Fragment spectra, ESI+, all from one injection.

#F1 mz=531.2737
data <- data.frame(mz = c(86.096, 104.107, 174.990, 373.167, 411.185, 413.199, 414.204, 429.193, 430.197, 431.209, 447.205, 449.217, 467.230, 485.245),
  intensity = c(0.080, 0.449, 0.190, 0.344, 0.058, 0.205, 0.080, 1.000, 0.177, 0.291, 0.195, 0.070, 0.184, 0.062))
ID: Low-mass fragments fit 104.107 C5H14NO+, 86.096 C5H12N+. Formula: undetermined. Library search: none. tR 344 s.

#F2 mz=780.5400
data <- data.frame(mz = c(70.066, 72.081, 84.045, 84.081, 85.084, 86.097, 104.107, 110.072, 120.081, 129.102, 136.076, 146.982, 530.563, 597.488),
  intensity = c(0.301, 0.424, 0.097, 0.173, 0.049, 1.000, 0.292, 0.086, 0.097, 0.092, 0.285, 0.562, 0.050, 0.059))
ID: Low-mass fragments fit 120.081 C8H10N+, 104.107 C5H14NO+, 86.097 C5H12N+, 84.081 C5H10N+, 84.045 C4H6NO+, 72.081 C4H10N+, 70.066 C4H8N+. Formula: undetermined. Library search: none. tR 356 s.

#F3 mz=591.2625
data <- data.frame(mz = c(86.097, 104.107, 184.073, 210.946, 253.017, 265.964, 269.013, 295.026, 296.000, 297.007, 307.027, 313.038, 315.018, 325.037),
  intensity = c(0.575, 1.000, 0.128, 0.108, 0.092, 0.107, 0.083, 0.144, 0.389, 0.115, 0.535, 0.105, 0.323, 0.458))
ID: Low-mass fragments fit 104.107 C5H14NO+, 86.097 C5H12N+. Formula: undetermined. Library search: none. tR 376 s.

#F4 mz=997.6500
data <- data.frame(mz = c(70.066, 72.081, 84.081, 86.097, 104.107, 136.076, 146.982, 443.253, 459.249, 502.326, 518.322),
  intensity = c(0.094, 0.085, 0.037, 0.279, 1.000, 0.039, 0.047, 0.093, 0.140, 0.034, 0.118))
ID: Low-mass fragments fit 104.107 C5H14NO+, 86.097 C5H12N+, 72.081 C4H10N+, 70.066 C4H8N+. Formula: undetermined. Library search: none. tR 386 s.

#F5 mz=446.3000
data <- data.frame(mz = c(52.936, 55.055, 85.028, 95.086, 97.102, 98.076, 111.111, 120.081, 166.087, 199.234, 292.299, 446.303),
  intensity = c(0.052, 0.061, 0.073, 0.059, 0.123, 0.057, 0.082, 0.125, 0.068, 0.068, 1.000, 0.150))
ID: Low-mass fragments fit 120.081 C8H10N+, 97.102 C7H13+, 95.086 C7H11+, 85.028 C4H5O2+, 55.055 C4H7+. Candidate ion formulas, none certain: C21H46NNaO5P+ (score 0.12, explains 73%). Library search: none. tR 391 s.

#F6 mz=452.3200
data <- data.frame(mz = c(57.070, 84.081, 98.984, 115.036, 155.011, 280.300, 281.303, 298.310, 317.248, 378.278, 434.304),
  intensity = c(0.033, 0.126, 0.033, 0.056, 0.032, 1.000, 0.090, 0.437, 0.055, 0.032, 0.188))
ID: Low-mass fragments fit 84.081 C5H10N+. Candidate ion formulas, none certain: C26H46NO3S+ (score 0.42, explains 56%); C22H46NO8+ (score 0.14, explains 54%). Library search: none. tR 395 s.

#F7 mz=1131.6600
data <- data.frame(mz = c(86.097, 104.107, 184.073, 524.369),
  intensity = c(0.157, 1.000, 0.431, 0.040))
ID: Low-mass fragments fit 104.107 C5H14NO+, 86.097 C5H12N+. Formula: undetermined. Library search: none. tR 413 s.

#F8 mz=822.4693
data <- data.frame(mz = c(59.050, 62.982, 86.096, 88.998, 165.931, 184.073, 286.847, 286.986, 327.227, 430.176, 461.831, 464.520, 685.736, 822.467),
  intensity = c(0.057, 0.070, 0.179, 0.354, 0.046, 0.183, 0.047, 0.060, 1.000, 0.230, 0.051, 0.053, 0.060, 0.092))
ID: Low-mass fragments fit 86.096 C5H12N+, 59.050 C3H7O+. Formula: undetermined. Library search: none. tR 473 s.

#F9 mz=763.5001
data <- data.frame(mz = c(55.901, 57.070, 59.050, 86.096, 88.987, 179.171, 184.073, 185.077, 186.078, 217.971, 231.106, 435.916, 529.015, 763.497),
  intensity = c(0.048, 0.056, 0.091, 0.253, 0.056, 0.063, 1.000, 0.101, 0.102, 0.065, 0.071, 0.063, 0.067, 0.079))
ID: Low-mass fragments fit 86.096 C5H12N+, 59.050 C3H7O+, 57.070 C4H9+. Formula: undetermined. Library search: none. tR 478 s.

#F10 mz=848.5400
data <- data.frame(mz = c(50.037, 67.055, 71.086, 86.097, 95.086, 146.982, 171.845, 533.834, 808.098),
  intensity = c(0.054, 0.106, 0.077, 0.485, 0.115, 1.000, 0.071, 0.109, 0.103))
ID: Low-mass fragments fit 95.086 C7H11+, 86.097 C5H12N+, 71.086 C5H11+, 67.055 C5H7+. Formula: undetermined. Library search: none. tR 479 s.

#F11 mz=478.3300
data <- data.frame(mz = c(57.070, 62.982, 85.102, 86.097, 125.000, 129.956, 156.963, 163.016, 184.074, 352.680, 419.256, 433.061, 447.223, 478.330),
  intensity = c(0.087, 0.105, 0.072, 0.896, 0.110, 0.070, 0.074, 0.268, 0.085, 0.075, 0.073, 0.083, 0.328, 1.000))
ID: Probably LPC 16:0, C24H50NO7P, as [M+H-H2O]+. A better scan would help confirm this. Confidence 0.73. tR 480 s.
Annotated peaks: m/z 57.070 C4H9+; m/z 85.102 C6H13+; m/z 86.097 C5H12N+; m/z 125.000 C2H6O4P+; m/z 163.016 C5H8O4P+; m/z 184.074 C5H15NO4P+; m/z 419.256 C21H40O6P+ (C3H9N lost); m/z 478.330 C24H49NO6P+ precursor

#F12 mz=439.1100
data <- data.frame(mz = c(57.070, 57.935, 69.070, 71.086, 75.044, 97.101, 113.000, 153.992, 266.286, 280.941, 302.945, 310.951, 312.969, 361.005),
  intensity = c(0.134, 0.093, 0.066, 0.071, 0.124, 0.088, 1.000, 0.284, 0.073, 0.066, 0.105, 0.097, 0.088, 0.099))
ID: Low-mass fragments fit 97.101 C7H13+, 75.044 C3H7O2+, 71.086 C5H11+, 69.070 C5H9+, 57.070 C4H9+. Candidate ion formulas, none certain: C15H24N2O11P+ (score 0.15, explains 68%). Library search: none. tR 499 s.

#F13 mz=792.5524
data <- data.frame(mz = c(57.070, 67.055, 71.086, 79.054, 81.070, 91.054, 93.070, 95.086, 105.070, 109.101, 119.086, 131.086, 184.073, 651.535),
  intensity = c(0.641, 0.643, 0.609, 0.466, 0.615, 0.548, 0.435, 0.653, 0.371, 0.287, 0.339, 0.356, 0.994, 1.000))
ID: Ion formula probably C45H79NO8P+. Likely class: Glycerophospholipids. Confidence 0.85. tR 509 s.
Annotated peaks: m/z 57.070 C4H9+; m/z 67.055 C5H7+; m/z 71.086 C5H11+; m/z 79.054 C6H7+; m/z 81.070 C6H9+; m/z 91.054 C7H7+; m/z 93.070 C7H9+; m/z 95.086 C7H11+; m/z 105.070 C8H9+; m/z 109.101 C8H13+; m/z 119.086 C9H11+; m/z 131.086 C10H11+; m/z 184.073 C5H15NO4P+; m/z 651.535 C43H71O4+ (C2H8NO4P lost)

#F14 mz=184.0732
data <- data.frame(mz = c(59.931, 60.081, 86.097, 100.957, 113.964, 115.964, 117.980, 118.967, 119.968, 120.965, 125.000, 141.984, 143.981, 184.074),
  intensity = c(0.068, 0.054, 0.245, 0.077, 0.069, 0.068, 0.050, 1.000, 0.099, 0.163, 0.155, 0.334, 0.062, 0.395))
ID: Ion formula C5H15NO4P+; adduct and structure open. May be an in-source fragment. Much of the strong signal is not assigned to this ion. tR 527 s.

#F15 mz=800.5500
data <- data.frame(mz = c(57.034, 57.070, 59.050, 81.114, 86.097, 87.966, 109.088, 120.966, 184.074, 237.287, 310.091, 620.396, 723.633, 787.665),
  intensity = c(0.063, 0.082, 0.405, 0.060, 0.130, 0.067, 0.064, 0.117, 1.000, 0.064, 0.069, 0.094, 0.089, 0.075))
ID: Low-mass fragments fit 86.097 C5H12N+, 59.050 C3H7O+, 57.070 C4H9+, 57.034 C3H5O+. Formula: undetermined. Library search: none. tR 537 s.

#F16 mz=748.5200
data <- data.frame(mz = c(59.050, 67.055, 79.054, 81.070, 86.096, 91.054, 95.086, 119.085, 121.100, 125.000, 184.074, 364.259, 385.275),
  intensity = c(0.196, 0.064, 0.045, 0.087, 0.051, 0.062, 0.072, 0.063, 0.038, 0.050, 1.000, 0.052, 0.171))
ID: Low-mass fragments fit 119.085 C9H11+, 95.086 C7H11+, 91.054 C7H7+, 86.096 C5H12N+, 81.070 C6H9+, 67.055 C5H7+, 59.050 C3H7O+. Formula: undetermined. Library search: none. tR 538 s.

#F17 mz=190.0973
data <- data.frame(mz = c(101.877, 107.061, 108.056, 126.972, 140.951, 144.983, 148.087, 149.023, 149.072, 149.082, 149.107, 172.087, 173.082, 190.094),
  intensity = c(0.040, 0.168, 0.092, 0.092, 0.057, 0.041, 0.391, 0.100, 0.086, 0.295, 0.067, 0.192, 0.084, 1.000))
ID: Precursor loses H2O to 172.087, C2H2O to 148.087. Low-mass fragments fit 172.087 C10H10N3+, 148.087 C8H10N3+, 108.056 C5H6N3+, 107.061 C6H7N2+. Formula: undetermined. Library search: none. tR 553 s.

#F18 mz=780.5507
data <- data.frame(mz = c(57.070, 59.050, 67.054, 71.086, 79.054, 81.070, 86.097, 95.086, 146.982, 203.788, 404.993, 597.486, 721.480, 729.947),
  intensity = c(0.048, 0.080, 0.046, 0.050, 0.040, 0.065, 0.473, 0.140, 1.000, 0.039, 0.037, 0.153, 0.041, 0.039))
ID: Likely formula C42H80NO8P ([M+Na]+, ion C42H80NNaO8P+). Likely class: Glycerophospholipids. Confidence 0.86. tR 704 s.
Annotated peaks: m/z 57.070 C4H9+; m/z 59.050 C3H7O+; m/z 67.054 C5H7+; m/z 71.086 C5H11+; m/z 79.054 C6H7+; m/z 81.070 C6H9+; m/z 86.097 C5H12N+; m/z 95.086 C7H11+; m/z 146.982 C2H5NaO4P+; m/z 721.480 C39H71NaO8P+ (C3H9N lost)

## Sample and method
Organism: Mus musculus
MS platform: Q Exactive
Extract: methanol-water (1:1)
Method: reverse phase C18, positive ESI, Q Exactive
Project: ABX 3D Mouse Plates 1-16
